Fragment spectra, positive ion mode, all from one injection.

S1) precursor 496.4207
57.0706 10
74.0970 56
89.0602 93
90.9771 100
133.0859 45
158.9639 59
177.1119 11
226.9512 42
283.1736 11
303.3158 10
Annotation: Tentative composition C26H58NO7+. Class: Organooxygen compounds. It comes off at 661 s.

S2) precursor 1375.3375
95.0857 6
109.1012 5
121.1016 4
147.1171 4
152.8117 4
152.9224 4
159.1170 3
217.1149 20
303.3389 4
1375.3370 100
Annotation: By mass alone: 109.1012 C8H13+, 95.0857 C7H11+. Formula: undetermined. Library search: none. It comes off at 661 s.

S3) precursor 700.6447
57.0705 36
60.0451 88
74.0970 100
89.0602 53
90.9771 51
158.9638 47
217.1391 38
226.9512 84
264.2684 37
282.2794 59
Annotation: Peaks explained: 282.2794 C18H36NO+, 74.0970 C4H12N+, 60.0451 C2H6NO+. A weak lead: Cer 42:0;O5, C42H85NO6, [M+H]+. It comes off at 662 s.

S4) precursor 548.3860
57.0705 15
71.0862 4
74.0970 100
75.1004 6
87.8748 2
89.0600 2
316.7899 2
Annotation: By mass alone: 74.0970 C4H12N+. Tentative formulas, best first: C32H55NO4P+ (48% of fragment height). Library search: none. It comes off at 662 s.

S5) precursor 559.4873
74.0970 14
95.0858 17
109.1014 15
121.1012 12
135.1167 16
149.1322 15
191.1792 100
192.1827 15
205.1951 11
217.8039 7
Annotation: Tentative composition C40H63O+. This ion alone may not settle the call. It comes off at 662 s.

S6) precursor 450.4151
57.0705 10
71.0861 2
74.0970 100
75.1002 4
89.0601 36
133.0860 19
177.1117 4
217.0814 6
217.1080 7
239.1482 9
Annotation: Tentative composition C25H56NO5+. It comes off at 662 s.

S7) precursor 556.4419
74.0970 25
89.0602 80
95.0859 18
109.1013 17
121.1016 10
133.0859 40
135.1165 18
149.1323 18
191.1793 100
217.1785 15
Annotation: Tentative composition C28H62NO9+. It comes off at 662 s.

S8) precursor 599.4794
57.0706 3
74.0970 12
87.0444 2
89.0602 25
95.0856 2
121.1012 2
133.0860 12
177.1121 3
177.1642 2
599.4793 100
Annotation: Tentative composition C40H64NaO2+. This ion alone may not settle the call. It comes off at 663 s.

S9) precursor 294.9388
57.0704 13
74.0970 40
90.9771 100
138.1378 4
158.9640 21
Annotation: Likely inorganic or metal-containing ion. It comes off at 663 s.

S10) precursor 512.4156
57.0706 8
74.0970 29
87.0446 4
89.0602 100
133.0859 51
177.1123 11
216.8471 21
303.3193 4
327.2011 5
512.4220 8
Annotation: Fragment formulas: 327.2011 C14H31O8+, 177.1123 C8H17O4+, 89.0602 C4H9O2+, 57.0706 C4H9+. Tentative composition C26H58NO8+. Class: Organooxygen compounds. It comes off at 663 s.

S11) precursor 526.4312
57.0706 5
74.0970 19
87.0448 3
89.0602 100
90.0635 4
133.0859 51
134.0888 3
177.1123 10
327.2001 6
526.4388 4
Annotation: Tentative composition C27H60NO8+. Class: Organooxygen compounds. It comes off at 664 s.
Chance of each structure for C27H56O8 [M+NH4]+: 0.24 CCCCCCCCCCCCCOCCOCCOCCOCCOCCOCCOCCO; 0.03 CC(C)CCCCCCCCCCOCCOCCOCCOCCOCCOCCOCCO; 0.03 CCCCCCCCCCCC(C)OCCOCCOCCOCCOCCOCCOCCO (in silico); 0.70 not listed

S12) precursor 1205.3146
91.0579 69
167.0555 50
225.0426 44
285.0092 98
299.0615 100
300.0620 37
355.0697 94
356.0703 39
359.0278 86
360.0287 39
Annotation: Likely siloxane background ion. It comes off at 664 s.

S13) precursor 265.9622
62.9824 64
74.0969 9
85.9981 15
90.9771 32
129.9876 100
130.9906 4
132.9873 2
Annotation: Likely inorganic or metal-containing ion. It comes off at 664 s.

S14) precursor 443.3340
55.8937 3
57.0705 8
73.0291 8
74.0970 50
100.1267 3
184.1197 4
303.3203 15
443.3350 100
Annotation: Ion formula C23H48NaO6+; adduct and structure open. This ion alone may not settle the call. It comes off at 665 s.

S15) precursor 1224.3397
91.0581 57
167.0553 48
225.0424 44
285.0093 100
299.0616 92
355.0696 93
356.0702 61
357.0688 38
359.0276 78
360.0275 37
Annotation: Likely siloxane background ion. It comes off at 665 s.

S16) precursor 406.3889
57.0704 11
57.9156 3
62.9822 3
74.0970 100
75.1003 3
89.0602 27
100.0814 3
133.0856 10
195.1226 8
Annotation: Tentative composition C23H52NO4+. It comes off at 665 s.

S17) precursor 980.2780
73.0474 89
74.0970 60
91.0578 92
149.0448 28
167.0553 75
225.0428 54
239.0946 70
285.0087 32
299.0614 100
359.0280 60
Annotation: Likely siloxane background ion. It comes off at 666 s.

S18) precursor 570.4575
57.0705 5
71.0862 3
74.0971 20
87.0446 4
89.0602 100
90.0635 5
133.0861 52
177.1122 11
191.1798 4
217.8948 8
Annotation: Fragment formulas: 177.1122 C8H17O4+, 89.0602 C4H9O2+, 57.0705 C4H9+. Likely formula C29H60O9 ([M+NH4]+, ion C29H64NO9+). Class: Organooxygen compounds. It comes off at 666 s.
Chance of each structure for C29H60O9 [M+NH4]+: 0.19 CCCCCCCCCCCCCOCCOCCOCCOCCOCCOCCOCCOCCO; 0.81 not listed

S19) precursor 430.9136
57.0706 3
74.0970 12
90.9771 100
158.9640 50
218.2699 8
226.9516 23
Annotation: Probably not a sample metabolite as such: salt cluster ion, C6H6O12Na7+. It comes off at 666 s.

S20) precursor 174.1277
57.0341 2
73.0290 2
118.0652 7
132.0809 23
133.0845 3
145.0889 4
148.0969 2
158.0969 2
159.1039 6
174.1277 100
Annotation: Losses from the precursor: C3H6 to 132.0809, C4H8 to 118.0652. Likely 2,2,4-Trimethyl-1,2-dihydroquinoline, CC1=CC(C)(C)Nc2ccccc21 (C12H15N, [M+H]+). Class: Quinolines and derivatives. It comes off at 666 s.
Chance of each structure for C12H15N [M+H]+: 0.83 2,2,4-Trimethyl-1,2-dihydroquinoline, CC1=CC(C)(C)Nc2ccccc21; 0.17 not listed

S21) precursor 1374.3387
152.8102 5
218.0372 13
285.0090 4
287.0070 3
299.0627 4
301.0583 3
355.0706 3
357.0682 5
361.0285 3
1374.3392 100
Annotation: Formula: undetermined. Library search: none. It comes off at 667 s.

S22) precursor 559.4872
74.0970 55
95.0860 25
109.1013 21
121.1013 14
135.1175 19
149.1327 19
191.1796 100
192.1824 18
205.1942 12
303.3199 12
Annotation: By mass alone: 109.1013 C8H13+, 95.0860 C7H11+, 74.0970 C4H12N+. Formula: undetermined. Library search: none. It comes off at 668 s.

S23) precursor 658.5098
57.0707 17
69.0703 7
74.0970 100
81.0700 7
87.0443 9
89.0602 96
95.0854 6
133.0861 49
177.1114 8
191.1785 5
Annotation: Tentative composition C33H72NO11+. The call may need more than this one scan. It comes off at 668 s.

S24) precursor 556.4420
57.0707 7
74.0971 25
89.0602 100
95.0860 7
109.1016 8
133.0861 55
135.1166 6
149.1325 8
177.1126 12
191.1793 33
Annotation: Tentative composition C28H62NO9+. It comes off at 669 s.

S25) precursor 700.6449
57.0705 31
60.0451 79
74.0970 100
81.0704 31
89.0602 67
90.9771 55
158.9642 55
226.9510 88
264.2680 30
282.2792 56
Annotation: A weak lead: Cer 42:0;O5, C42H85NO6, [M+H]+. It comes off at 670 s.

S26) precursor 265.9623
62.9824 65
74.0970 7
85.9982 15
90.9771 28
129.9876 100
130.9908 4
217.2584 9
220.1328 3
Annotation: Likely inorganic or metal-containing ion. It comes off at 670 s.

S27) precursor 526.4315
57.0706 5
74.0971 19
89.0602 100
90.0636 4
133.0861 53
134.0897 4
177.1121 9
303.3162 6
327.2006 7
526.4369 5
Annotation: Tentative composition C27H60NO8+. Class: Organooxygen compounds. It comes off at 670 s.
Chance of each structure for C27H56O8 [M+NH4]+: 0.24 CCCCCCCCCCCCCOCCOCCOCCOCCOCCOCCOCCO; 0.03 CC(C)CCCCCCCCCCOCCOCCOCCOCCOCCOCCOCCO; 0.03 CCCCCCCCCCCC(C)OCCOCCOCCOCCOCCOCCOCCO (in silico); 0.70 not listed

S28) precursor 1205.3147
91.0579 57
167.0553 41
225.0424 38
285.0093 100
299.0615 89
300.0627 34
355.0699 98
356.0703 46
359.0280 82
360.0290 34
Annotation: Likely siloxane background ion. It comes off at 670 s.

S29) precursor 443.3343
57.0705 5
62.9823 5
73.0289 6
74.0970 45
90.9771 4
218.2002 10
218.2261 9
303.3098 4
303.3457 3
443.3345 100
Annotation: Ion formula C23H48NaO6+; adduct and structure open. This ion alone may not settle the call. It comes off at 671 s.

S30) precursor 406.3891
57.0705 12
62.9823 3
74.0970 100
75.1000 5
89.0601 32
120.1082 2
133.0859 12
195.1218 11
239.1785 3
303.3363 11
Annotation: Tentative composition C23H52NO4+. It comes off at 671 s.

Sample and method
Source given for the study: environmental samples
Acquired on: Q Exactive HF
Preparation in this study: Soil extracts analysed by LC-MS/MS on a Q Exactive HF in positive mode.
Setting: forest
Material: forest soil
Method: positive mode LC-MS/MS, Q Exactive HF
Project: Tuebingen Forest Soil Meta-Metabolome
Accession: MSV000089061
